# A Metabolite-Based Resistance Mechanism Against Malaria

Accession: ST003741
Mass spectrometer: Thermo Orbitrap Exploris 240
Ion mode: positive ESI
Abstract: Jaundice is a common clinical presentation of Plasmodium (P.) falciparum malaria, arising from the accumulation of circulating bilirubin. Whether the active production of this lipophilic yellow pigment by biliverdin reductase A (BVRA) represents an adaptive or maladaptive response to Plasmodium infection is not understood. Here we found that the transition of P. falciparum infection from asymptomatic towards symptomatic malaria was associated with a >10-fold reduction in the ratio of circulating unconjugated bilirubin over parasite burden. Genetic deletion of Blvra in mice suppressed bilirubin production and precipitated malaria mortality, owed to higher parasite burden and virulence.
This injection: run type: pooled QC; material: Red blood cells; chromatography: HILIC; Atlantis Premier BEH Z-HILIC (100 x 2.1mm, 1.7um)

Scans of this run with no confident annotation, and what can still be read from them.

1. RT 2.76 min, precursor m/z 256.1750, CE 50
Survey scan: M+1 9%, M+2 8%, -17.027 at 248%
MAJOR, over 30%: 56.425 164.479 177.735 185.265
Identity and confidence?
Tentative composition C10H26NO6+. Another ion of the same compound would help confirm this. Some main peaks are unassigned, so the spectrum may be mixed.

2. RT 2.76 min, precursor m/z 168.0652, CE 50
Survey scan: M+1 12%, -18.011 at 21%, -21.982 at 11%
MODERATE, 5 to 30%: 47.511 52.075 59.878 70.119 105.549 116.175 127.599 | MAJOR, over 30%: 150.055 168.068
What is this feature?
The ion is C8H10NO3+.

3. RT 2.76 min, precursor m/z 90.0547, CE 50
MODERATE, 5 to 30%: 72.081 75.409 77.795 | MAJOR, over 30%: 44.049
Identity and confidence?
[M+H]+ of C3H7NO2; best candidate, uncertain: Alanine, CC(N)C(=O)O. Class: Carboxylic acids and derivatives. Confidence 0.51.
Structure candidates for C3H7NO2 [M+H]+, most likely first: Alanine, CC(N)C(=O)O (51%); Sarcosine, CNCC(=O)O (13%); not listed (36%)
Fragment ions: 44.049 C2H6N+
